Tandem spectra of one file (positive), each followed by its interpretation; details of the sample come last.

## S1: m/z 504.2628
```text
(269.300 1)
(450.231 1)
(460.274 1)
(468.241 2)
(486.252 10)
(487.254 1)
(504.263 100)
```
Mass differences fit H2O to 486.252, 2 H2O to 468.241. Candidate ion formulas, none certain: C24H42NO8S+, score 0.84. Top candidate: [M+H]+ of C24H41NO8S. Under C24H42NO8S+: assigned ions: 486.252 C24H40NO7S+, 468.241 C24H38NO6S+, 460.274 C23H42NO6S+, 450.231 C24H36NO5S+. Observed at 4.5 min.

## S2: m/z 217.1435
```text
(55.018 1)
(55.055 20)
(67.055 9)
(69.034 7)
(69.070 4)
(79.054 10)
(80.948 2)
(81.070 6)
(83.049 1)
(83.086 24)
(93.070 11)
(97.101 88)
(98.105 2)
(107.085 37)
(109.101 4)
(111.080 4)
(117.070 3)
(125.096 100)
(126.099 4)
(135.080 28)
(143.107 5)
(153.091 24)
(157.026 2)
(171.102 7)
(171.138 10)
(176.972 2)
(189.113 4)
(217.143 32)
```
[M+H]+ of C11H20O4; best candidate, uncertain: azelaic acid monoethyl ester, CCOC(=O)CCCCCCCC(=O)O. Estimated probability 0.54. Observed at 4.6 min.
Candidates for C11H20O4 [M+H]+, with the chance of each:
azelaic acid monoethyl ester, CCOC(=O)CCCCCCCC(=O)O: 54%
Undecanedioic acid, O=C(O)CCCCCCCCCC(=O)O: 3%
something else: 43%

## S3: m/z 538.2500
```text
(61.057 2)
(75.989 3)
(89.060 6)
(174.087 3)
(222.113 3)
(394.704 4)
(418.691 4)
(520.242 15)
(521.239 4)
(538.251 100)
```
Ion formula probably C30H34F2N3O4+. A better scan would help confirm this. Estimated probability 0.70. Observed at 4.6 min.
Candidates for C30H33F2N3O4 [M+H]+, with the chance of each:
CC(C)(O)c1ccc(CN2CCC(c3ccc4ncc(C5CCC(=O)NC5=O)cc4c3F)C(C)(O)C2)cc1F: 7%
Cc1cccc(C(F)F)c1Oc1ccc(C(C)(C)O)cc1-c1cn(C)c(=O)c2[nH]c(C(=O)NC(C)(C)C)cc12: 4%
something else: 89%

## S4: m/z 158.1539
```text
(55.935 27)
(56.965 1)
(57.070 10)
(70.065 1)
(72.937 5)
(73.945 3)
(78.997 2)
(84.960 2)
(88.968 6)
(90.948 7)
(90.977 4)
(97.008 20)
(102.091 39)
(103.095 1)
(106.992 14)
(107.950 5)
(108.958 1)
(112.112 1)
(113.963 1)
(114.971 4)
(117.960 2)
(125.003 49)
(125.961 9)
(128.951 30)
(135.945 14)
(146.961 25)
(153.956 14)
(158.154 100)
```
Mass differences fit C4H8 to 102.091. Assigned ions: 102.091 C5H12NO+, 57.070 C4H9+. Likely formula C9H19NO ([M+H]+, ion C9H20NO+). Much of the strong signal is not assigned to this ion. Observed at 4.6 min.

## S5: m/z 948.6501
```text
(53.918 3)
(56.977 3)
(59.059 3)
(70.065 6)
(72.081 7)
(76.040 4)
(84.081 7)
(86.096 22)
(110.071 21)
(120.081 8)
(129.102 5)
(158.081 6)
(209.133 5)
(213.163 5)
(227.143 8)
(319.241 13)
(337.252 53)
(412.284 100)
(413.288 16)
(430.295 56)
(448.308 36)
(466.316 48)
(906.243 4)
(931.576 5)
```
[2M+NH4]+ of C26H43NO6, probably glycocholic acid, CC(CCC(=O)NCC(=O)O)C1CCC2C3C(O)CC4CC(O)CCC4(C)C3CC(O)C12C. This ion alone may not settle the call. Estimated probability 0.70. Observed at 4.5 min.

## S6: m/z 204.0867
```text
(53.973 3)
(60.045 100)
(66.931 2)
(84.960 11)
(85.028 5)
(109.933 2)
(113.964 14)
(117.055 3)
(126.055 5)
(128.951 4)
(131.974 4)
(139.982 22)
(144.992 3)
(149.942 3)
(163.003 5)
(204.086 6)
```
Ion formula probably C8H14NO5+. The call may need more than this one scan. Estimated probability 0.84. Observed at 4.5 min.

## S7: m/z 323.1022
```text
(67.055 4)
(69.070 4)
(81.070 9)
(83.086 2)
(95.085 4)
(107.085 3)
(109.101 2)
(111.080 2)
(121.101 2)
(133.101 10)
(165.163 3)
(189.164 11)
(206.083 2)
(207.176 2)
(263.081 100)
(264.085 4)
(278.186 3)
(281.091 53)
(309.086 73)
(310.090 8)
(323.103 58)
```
Mass differences fit C2H2O to 281.091, C2H4O2 to 263.081. Peaks explained: 309.086 C17H13N2O4+, 281.091 C16H13N2O3+, 263.081 C16H11N2O2+, 81.070 C6H9+. [M+H]+ of C18H14N2O4; best candidate, uncertain: COC(=O)c1cc2c([nH]c3ccccc32)c(-c2ccc(CO)o2)n1. Estimated probability 0.62. Observed at 4.7 min.
Candidates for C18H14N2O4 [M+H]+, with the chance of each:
COC(=O)c1cc2c([nH]c3ccccc32)c(-c2ccc(CO)o2)n1: 62%
something else: 38%

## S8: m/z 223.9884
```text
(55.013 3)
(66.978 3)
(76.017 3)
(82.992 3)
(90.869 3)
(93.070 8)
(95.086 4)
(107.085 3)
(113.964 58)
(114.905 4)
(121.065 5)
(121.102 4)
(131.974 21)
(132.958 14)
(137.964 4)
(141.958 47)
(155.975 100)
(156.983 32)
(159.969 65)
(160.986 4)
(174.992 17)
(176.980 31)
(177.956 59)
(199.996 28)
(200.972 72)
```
Reads as inorganic or metal-containing ion. Estimated probability 0.80. Observed at 4.6 min.

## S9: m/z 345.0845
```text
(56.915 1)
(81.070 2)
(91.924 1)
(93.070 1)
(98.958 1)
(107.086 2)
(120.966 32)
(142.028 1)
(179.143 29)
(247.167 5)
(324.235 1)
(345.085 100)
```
Ion formula C18H14N2NaO4+; adduct and structure open. This ion alone may not settle the call. Observed at 4.7 min.

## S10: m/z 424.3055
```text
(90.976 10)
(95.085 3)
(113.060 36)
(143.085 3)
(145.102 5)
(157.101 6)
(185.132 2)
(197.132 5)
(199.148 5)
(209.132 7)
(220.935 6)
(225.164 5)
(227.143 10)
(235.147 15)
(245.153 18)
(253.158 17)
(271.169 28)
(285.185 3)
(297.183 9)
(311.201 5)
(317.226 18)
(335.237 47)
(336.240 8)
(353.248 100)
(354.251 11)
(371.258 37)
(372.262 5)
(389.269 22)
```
Mass differences fit H2O + NH3 to 389.269. Assigned ions: 389.269 C24H37O4+, 371.258 C24H35O3+, 353.248 C24H33O2+, 335.237 C24H31O+, 227.143 C16H19O+, 113.060 C6H9O2+. [M+NH4]+ of C24H38O5; best candidate, uncertain: 7-Ketodeoxycholic acid, CC(CCC(=O)O)C1CCC2C3C(=O)CC4CC(O)CCC4(C)C3CC(O)C12C. Estimated probability 0.66. Observed at 4.6 min.
Candidates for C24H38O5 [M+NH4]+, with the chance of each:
7-Ketodeoxycholic acid, CC(CCC(=O)O)C1CCC2C3C(=O)CC4CC(O)CCC4(C)C3CC(O)C12C: 66%
something else: 34%

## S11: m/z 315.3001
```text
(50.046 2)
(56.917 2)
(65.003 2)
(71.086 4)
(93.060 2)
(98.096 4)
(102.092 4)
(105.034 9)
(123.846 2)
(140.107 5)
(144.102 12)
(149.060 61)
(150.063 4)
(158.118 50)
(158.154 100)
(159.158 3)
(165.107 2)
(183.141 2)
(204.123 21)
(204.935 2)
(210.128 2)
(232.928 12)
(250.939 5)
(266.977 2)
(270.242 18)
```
Mass differences fit C2H7N to 270.242. Ion formula probably C18H39N2O2+. Estimated probability 0.62. Observed at 4.6 min.

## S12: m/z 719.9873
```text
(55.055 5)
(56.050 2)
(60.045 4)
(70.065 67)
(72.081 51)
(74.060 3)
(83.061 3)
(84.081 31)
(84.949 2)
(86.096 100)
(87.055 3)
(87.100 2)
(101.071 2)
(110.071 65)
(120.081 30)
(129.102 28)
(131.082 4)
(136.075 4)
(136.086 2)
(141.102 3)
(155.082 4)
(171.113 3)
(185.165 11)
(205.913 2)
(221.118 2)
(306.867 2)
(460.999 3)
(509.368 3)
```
Low-mass fragments fit 110.071 C5H8N3+, 86.096 C5H12N+, 84.081 C5H10N+, 72.081 C4H10N+, 70.065 C4H8N+. Possible markers: 110.071 (histidine immonium), 86.096 (leucine or isoleucine immonium), 84.081 (lysine or pipecolate immonium). Observed at 4.4 min.

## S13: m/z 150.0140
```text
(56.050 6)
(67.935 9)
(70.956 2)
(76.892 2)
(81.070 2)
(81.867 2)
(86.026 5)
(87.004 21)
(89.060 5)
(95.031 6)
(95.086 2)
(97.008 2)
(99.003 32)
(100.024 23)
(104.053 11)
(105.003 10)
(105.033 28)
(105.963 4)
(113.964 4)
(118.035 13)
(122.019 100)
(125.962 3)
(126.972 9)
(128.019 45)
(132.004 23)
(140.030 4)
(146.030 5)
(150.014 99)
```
Mass differences fit H2O to 132.004, CO to 122.019. Observed at 4.6 min.

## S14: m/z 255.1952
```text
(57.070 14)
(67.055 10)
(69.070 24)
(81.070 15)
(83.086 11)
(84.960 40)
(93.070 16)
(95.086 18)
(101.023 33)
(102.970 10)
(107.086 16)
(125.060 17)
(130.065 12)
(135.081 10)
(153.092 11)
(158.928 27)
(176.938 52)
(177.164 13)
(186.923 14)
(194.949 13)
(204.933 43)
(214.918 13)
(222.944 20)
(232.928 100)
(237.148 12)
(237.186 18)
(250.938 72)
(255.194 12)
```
Mass differences fit H2O to 237.186. Ion formula C15H27O3+; adduct and structure open. This ion alone may not settle the call. Much of the strong signal is not assigned to this ion. Observed at 4.6 min.

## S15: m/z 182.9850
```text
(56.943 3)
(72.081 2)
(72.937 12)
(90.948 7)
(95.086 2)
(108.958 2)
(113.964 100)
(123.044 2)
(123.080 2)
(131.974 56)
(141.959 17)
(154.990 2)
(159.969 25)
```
Reads as inorganic or metal-containing ion. Estimated probability 0.80. Observed at 4.5 min.

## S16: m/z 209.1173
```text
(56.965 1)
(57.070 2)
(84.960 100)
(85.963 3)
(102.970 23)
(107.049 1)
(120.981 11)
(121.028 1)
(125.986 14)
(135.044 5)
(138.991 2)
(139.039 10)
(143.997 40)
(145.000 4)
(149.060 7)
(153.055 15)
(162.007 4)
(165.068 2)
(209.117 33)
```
Mass differences fit C4H8 to 153.055. Ion formula probably C12H17O3+. This ion alone may not settle the call. Much of the strong signal is not assigned to this ion. Observed at 4.5 min.

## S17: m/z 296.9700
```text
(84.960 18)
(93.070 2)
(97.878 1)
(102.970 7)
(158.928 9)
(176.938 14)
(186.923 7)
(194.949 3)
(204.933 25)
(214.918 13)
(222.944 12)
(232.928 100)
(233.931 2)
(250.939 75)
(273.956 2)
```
Reads as inorganic or metal-containing ion. Estimated probability 0.80. Observed at 4.6 min.

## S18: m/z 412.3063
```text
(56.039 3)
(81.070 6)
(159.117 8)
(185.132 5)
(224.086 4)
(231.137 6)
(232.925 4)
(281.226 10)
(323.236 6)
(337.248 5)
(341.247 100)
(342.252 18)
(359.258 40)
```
[M+NH4]+ of C23H38O5; best candidate, uncertain: Norcholic acid, CC(CC(=O)O)C1CCC2C3C(O)CC4CC(O)CCC4(C)C3CC(O)C12C. Estimated probability 0.62. Observed at 4.6 min.
Candidates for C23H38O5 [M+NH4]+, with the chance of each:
Norcholic acid, CC(CC(=O)O)C1CCC2C3C(O)CC4CC(O)CCC4(C)C3CC(O)C12C: 62%
Noravicholic acid, CC(CC(=O)O)C1C(O)CC2C3C(O)CC4CC(O)CCC4(C)C3CCC21C: 8%
CC(CCC(=O)O)C1CCC2C1C(O)CC1C2C(O)CC2CC(O)CCC21C: 5%
CC12CCC(O)CC1CC(O)C1C2CC(O)C2(C)C(CCCC(=O)O)CCC12: 3%
CC(CCC(=O)O)C1CCC2C3C(O)CC4CC(O)CCC4C3CC(O)C12C: 3%
something else: 19%

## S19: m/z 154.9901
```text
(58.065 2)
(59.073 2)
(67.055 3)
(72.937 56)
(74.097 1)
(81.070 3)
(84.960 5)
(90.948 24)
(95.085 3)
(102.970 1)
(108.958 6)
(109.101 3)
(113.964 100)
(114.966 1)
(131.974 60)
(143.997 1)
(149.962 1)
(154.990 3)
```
Reads as inorganic or metal-containing ion. Estimated probability 0.80. Observed at 4.5 min.
